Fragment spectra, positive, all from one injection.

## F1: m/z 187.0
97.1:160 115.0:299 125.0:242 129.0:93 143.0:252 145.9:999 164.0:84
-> Likely inorganic or metal-containing ion. A better scan would help confirm this. It comes off at 1780 s. CE 35.

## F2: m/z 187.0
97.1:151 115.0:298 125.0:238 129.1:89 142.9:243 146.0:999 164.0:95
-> Likely inorganic or metal-containing ion. A better scan would help confirm this. It comes off at 1784 s. CE 35.

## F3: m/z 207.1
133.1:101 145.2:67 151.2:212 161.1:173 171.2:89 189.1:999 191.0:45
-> Tentative composition C12H15O3+. Another ion of the same compound would help confirm this. It comes off at 1785 s. CE 35.

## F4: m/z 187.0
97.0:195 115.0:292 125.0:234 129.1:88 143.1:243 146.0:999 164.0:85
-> Likely inorganic or metal-containing ion. A better scan would help confirm this. It comes off at 1785 s. CE 35.

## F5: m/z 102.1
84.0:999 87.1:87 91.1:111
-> Tentative composition C5H12NO+. It comes off at 1786 s. CE 35.

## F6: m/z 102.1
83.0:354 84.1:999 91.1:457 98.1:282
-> Tentative composition C5H12NO+. It comes off at 1787 s. CE 35.

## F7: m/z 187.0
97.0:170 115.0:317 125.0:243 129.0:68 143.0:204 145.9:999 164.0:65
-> Likely inorganic or metal-containing ion. A better scan would help confirm this. It comes off at 1788 s. CE 35.

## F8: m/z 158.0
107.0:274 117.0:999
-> Likely inorganic or metal-containing ion. A better scan would help confirm this. It comes off at 1789 s. CE 35.

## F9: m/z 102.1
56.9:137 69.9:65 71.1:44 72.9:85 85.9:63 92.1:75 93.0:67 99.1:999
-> Tentative composition C5H12NO+. It comes off at 1790 s. CE 35.

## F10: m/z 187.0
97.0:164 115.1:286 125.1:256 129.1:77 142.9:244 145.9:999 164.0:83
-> Likely inorganic or metal-containing ion. A better scan would help confirm this. It comes off at 1790 s. CE 35.

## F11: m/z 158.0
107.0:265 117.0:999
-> Likely inorganic or metal-containing ion. A better scan would help confirm this. It comes off at 1791 s. CE 35.

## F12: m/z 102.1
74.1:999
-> Tentative composition C5H12NO+. A better scan would help confirm this. It comes off at 1792 s. CE 35.

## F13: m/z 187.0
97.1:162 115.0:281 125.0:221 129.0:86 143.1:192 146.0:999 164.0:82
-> Likely inorganic or metal-containing ion. A better scan would help confirm this. It comes off at 1793 s. CE 35.

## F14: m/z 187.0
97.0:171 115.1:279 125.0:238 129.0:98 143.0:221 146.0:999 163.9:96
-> Likely inorganic or metal-containing ion. A better scan would help confirm this. It comes off at 1796 s. CE 35.

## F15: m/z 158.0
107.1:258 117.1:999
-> Likely inorganic or metal-containing ion. A better scan would help confirm this. It comes off at 1796 s. CE 35.

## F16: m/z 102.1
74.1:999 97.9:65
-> Composition C5H12NO+; not identified further. A better scan would help confirm this. It comes off at 1798 s. CE 35.

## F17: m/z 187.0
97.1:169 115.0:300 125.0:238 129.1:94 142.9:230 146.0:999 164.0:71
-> Likely inorganic or metal-containing ion. A better scan would help confirm this. It comes off at 1798 s. CE 35.

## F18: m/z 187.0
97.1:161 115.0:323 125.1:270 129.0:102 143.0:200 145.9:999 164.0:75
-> Likely inorganic or metal-containing ion. A better scan would help confirm this. It comes off at 1803 s. CE 35.

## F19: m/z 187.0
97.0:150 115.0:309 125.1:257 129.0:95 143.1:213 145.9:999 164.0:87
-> Likely inorganic or metal-containing ion. A better scan would help confirm this. It comes off at 1805 s. CE 35.

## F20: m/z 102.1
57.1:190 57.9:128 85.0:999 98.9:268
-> Tentative composition C5H12NO+. A better scan would help confirm this. It comes off at 1808 s. CE 35.

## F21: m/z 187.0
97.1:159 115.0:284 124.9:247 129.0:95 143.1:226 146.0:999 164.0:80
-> Likely inorganic or metal-containing ion. A better scan would help confirm this. It comes off at 1808 s. CE 35.

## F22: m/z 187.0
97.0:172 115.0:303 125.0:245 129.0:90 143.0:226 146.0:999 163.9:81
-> Likely inorganic or metal-containing ion. A better scan would help confirm this. It comes off at 1813 s. CE 35.

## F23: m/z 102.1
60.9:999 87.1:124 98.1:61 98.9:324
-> Tentative composition C5H12NO+. A better scan would help confirm this. It comes off at 1813 s. CE 35.

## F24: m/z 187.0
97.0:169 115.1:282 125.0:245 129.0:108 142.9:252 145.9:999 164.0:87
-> Likely inorganic or metal-containing ion. A better scan would help confirm this. It comes off at 1815 s. CE 35.

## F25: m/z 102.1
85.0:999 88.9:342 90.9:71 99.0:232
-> Tentative composition C5H12NO+. A better scan would help confirm this. It comes off at 1816 s. CE 35.

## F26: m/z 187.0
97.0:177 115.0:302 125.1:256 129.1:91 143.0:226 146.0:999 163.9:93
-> Likely inorganic or metal-containing ion. A better scan would help confirm this. It comes off at 1818 s. CE 35.

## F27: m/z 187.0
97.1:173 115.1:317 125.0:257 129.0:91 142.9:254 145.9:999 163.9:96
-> Likely inorganic or metal-containing ion. A better scan would help confirm this. It comes off at 1820 s. CE 35.

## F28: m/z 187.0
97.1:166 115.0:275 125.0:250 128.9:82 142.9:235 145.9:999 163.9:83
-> Likely inorganic or metal-containing ion. A better scan would help confirm this. It comes off at 1823 s. CE 35.

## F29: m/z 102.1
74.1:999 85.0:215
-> Tentative composition C5H12NO+. A better scan would help confirm this. It comes off at 1823 s. CE 35.

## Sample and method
Listed for the study as a whole: Physcomitrium patens, blank sample
MS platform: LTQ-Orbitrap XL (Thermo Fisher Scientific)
This injection: strain: Gransden; tissue: gametophore; organism: Physcomitrium patens
Project: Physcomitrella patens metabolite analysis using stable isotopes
